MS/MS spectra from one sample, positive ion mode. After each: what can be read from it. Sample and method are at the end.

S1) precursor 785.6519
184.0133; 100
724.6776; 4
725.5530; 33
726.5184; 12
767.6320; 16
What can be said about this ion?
Likely the lipid SM 40:2;O2 (C45H89N2O6P, [M+H]+). (p = 0.82). Retention time: 22.6 min.

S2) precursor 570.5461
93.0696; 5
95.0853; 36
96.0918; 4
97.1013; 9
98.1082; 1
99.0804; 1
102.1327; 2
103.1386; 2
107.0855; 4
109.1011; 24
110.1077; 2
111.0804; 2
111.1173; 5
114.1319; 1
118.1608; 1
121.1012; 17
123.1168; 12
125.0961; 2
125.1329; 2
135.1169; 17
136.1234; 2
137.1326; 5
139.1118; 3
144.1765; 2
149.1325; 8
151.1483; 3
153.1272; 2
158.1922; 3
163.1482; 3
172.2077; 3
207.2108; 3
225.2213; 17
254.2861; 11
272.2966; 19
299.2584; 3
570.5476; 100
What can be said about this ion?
Ion formula probably C35H72NO4+. This scan alone may not settle the call. (p = 0.65). Retention time: 22.6 min.
Peaks: 93.0696 C7H9+; 95.0853 C7H11+; 97.1013 C7H13+; 107.0855 C8H11+; 109.1011 C8H13+; 111.0804 C7H11O+; 111.1173 C8H15+; 121.1012 C9H13+; 123.1168 C9H15+; 125.0961 C8H13O+; 125.1329 C9H17+; 135.1169 C10H15+; 137.1326 C10H17+; 139.1118 C9H15O+; 149.1325 C11H17+; 151.1483 C11H19+; 153.1272 C10H17O+; 163.1482 C12H19+; 207.2108 C15H27+; 225.2213 C15H29O+; 299.2584 C18H35O3+; 570.5476 C35H72NO4+ precursor

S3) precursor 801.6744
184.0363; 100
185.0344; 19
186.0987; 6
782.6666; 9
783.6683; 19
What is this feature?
A weak lead: SM 41:2;O2, C46H91N2O6P, [M+H]+. What was isolated is the M+2 isotope of that ion. (p = 0.61). Retention time: 22.6 min.

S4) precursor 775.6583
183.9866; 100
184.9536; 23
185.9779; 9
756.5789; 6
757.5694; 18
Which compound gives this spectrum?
Ion formula probably C44H90N2O6P+. What was isolated is the M+2 isotope of that ion. Retention time: 22.7 min.

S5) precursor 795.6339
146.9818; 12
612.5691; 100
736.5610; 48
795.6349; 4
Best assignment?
Likely formula C44H89N2O6P ([M+Na]+, ion C44H89N2NaO6P+). (p = 0.76). Retention time: 22.7 min.
Peaks: 146.9818 C2H5NaO4P+; 736.5610 C41H80NNaO6P+ loss of C3H9N; 795.6349 C44H89N2NaO6P+ precursor

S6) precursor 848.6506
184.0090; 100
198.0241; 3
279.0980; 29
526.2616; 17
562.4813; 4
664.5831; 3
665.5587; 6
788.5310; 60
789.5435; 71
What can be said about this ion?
The ion is C50H91NO7P+. This scan alone may not settle the call. Much of the strong signal is not assigned to this ion. Retention time: 22.7 min.

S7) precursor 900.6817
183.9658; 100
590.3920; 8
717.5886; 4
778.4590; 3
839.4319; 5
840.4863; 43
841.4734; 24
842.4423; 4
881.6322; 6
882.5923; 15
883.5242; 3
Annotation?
Ion formula probably C54H95NO7P+. This scan alone may not settle the call. Retention time: 22.7 min.

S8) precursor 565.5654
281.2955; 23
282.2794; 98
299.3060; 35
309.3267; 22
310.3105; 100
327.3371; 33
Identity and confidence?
[M+H]+ of C36H72N2O2; probably N-[2-(hexadecanoylamino)ethyl]octadecanamide, CCCCCCCCCCCCCCCCCC(=O)NCCNC(=O)CCCCCCCCCCCCCCC or a near isomer. Class: Fatty Acyls. (p = 0.73). Retention time: 22.8 min.
Peaks: 281.2955 C18H37N2+; 282.2794 C18H36NO+; 299.3060 C18H39N2O+; 309.3267 C20H41N2+; 310.3105 C20H40NO+; 327.3371 C20H43N2O+
Ranked candidates for C36H72N2O2 [M+H]+: N-[2-(hexadecanoylamino)ethyl]octadecanamide, CCCCCCCCCCCCCCCCCC(=O)NCCNC(=O)CCCCCCCCCCCCCCC: 73%; other: 27%

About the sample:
Organism or sample type: Homo sapiens
MS platform: LTQ Velos ETD
Run details: material: blood plasma; clinical group: undiagnosed disease network participant (proband or relative); method: LC-MS/MS lipidomics positive mode
Dataset: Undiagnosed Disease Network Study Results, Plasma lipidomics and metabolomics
